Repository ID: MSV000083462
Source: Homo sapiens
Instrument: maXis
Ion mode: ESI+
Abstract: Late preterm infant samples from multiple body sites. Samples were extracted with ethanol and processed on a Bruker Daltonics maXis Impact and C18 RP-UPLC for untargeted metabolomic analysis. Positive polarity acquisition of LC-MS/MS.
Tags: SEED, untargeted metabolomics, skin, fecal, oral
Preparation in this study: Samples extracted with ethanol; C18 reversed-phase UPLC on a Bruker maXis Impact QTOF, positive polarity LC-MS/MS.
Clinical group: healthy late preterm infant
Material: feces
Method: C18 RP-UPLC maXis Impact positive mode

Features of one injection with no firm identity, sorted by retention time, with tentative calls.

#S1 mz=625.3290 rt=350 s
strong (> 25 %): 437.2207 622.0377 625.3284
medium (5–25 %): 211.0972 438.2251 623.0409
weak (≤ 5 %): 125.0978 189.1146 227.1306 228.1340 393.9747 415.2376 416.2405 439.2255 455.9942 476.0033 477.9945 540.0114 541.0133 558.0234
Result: The ion is C30H50NaO12+.

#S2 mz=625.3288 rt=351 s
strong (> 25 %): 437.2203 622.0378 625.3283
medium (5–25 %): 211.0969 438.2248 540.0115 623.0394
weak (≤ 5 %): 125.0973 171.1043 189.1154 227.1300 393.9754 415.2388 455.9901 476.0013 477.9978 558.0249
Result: The ion is C30H50NaO12+.

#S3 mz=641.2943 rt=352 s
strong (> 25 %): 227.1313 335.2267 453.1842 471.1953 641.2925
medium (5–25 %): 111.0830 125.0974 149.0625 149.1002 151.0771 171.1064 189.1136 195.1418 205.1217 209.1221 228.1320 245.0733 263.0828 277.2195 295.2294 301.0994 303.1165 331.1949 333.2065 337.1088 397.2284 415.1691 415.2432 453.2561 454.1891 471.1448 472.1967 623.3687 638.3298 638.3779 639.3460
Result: The ion is C30H50KO12+. This ion alone may not settle the call.

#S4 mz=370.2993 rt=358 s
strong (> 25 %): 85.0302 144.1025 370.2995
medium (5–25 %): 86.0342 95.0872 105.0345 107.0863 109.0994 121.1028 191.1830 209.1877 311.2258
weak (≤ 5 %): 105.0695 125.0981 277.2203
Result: Tentatively the lipid CAR 14:1 (C21H40NO4, [M]+).
Peaks: m/z 85.0302 C4H5O2+ | m/z 95.0872 C7H11+ | m/z 105.0345 C7H5O+ | m/z 105.0695 C8H9+ | m/z 107.0863 C8H11+ | m/z 121.1028 C9H13+ | m/z 125.0981 C8H13O+ | m/z 144.1025 C7H14NO2+ | m/z 277.2203 C18H29O2+ (C3H11NO2 lost) | m/z 311.2258 C18H31O4+ (C3H9N lost) | m/z 370.2995 C21H40NO4+ (precursor)

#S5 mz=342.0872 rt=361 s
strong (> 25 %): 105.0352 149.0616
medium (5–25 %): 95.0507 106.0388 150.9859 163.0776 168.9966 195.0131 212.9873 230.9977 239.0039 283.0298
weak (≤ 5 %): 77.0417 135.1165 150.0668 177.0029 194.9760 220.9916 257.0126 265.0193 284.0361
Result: Candidate ion formulas, none certain: C11H21ClN3O5S+ (score 0.24, explains 100%).

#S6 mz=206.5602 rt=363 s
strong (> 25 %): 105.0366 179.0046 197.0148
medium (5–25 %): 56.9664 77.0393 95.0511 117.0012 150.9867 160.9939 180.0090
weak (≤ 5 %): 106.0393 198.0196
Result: No confident match or formula.

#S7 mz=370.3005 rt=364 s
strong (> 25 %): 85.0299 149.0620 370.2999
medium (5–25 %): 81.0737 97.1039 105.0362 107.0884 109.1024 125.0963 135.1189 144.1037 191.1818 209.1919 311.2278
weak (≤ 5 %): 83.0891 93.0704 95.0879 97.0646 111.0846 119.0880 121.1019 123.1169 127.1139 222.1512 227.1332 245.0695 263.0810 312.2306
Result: Best ion formula, uncertain: C21H40NO4+. Class: Fatty Acyls. A better scan would help confirm this.
Peaks: m/z 85.0299 C4H5O2+ | m/z 109.1024 C8H13+ | m/z 121.1019 C9H13+ | m/z 125.0963 C8H13O+ | m/z 127.1139 C8H15O+ | m/z 135.1189 C10H15+ | m/z 144.1037 C7H14NO2+ | m/z 149.0620 C9H9O2+ | m/z 191.1818 C14H23+ | m/z 209.1919 C14H25O+ | m/z 370.2999 C21H40NO4+ (precursor)

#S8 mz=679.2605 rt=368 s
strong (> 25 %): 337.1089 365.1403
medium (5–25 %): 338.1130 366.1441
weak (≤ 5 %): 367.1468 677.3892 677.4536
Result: Candidate ion formulas, none certain: C33H43O15+ (score 0.46, explains 89%).

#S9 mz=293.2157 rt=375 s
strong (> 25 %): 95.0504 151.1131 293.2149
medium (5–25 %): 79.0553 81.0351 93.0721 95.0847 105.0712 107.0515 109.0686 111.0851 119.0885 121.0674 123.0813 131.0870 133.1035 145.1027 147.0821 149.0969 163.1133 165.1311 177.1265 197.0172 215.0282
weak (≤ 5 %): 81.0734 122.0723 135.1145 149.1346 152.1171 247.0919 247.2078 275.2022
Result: Best ion formula, uncertain: C18H29O3+. A better scan would help confirm this.
Peaks: m/z 79.0553 C6H7+ | m/z 81.0351 C5H5O+ | m/z 93.0721 C7H9+ | m/z 95.0504 C6H7O+ | m/z 95.0847 C7H11+ | m/z 105.0712 C8H9+ | m/z 123.0813 C8H11O+ | m/z 131.0870 C10H11+ | m/z 133.1035 C10H13+ | m/z 145.1027 C11H13+ | m/z 147.0821 C10H11O+ | m/z 149.0969 C10H13O+ | m/z 149.1346 C11H17+ | m/z 151.1131 C10H15O+ | m/z 163.1133 C11H15O+ | m/z 177.1265 C12H17O+ | m/z 247.2078 C17H27O+ (CH2O2 lost) | m/z 275.2022 C18H27O2+ (H2O lost) | m/z 293.2149 C18H29O3+ (precursor)

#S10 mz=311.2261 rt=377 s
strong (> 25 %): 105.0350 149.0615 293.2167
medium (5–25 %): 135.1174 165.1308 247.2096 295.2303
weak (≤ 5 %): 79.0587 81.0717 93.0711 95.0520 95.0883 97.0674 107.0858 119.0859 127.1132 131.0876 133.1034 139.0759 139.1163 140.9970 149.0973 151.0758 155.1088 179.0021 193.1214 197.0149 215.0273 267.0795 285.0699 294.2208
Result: Ion C18H31O4+, likely [M+H]+ of C18H30O4; structure open.
Peaks: m/z 81.0717 C6H9+ | m/z 105.0350 C7H5O+ | m/z 107.0858 C8H11+ | m/z 135.1174 C10H15+ | m/z 149.0615 C9H9O2+ | m/z 149.0973 C10H13O+

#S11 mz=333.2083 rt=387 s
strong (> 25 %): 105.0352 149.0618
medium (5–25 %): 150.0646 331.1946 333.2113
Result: Best ion formula, uncertain: C18H30NaO4+. This ion alone may not settle the call.
Peaks: m/z 105.0352 C7H5O+ | m/z 149.0618 C9H9O2+

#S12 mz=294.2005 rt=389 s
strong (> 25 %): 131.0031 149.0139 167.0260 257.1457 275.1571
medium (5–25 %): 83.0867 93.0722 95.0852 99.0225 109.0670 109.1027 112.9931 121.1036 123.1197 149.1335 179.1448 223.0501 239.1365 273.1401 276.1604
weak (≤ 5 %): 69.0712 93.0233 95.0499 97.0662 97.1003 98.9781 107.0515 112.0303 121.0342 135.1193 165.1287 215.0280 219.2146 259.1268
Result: Fragments with one fitting formula: 149.1335 C11H17+, 109.1027 C8H13+, 83.0867 C6H11+.

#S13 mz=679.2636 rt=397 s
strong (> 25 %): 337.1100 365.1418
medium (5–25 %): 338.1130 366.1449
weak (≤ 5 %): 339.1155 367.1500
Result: Candidate ion formulas, none certain: C33H43O15+ (score 0.42, explains 97%).

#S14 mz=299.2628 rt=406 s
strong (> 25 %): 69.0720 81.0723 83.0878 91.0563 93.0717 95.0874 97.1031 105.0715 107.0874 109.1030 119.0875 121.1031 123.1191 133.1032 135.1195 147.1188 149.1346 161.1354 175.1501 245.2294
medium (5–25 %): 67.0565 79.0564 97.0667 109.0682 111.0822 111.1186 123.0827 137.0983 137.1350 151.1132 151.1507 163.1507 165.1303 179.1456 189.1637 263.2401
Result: Best ion formula, uncertain: C18H35O3+. This ion alone may not settle the call.
Peaks: m/z 69.0720 C5H9+ | m/z 79.0564 C6H7+ | m/z 91.0563 C7H7+ | m/z 93.0717 C7H9+ | m/z 95.0874 C7H11+ | m/z 97.0667 C6H9O+ | m/z 97.1031 C7H13+ | m/z 105.0715 C8H9+ | m/z 107.0874 C8H11+ | m/z 109.1030 C8H13+ | m/z 111.0822 C7H11O+ | m/z 111.1186 C8H15+ | m/z 119.0875 C9H11+ | m/z 121.1031 C9H13+ | m/z 123.0827 C8H11O+ | m/z 123.1191 C9H15+ | m/z 133.1032 C10H13+ | m/z 137.0983 C9H13O+ | m/z 147.1188 C11H15+ | m/z 149.1346 C11H17+ | m/z 151.1132 C10H15O+ | m/z 245.2294 C18H29+ (3 H2O lost) | m/z 263.2401 C18H31O+ (2 H2O lost)

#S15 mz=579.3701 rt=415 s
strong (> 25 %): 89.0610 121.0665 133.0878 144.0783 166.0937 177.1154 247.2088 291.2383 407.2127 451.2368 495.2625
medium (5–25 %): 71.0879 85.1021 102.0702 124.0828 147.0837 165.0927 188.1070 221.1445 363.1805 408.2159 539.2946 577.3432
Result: Fragments with one fitting formula: 89.0610 C4H9O2+, 85.1021 C6H13+. Possible markers: 89.0610 (polyethylene glycol unit).

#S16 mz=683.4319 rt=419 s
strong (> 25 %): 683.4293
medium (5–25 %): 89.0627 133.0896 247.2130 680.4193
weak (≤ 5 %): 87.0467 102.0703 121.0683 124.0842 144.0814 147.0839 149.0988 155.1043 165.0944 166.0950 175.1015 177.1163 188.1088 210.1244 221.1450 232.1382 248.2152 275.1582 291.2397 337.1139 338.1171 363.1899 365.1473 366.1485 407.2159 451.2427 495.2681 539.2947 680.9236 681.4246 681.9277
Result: Best ion formula, uncertain: C35H64NaO11+. A better scan would help confirm this.
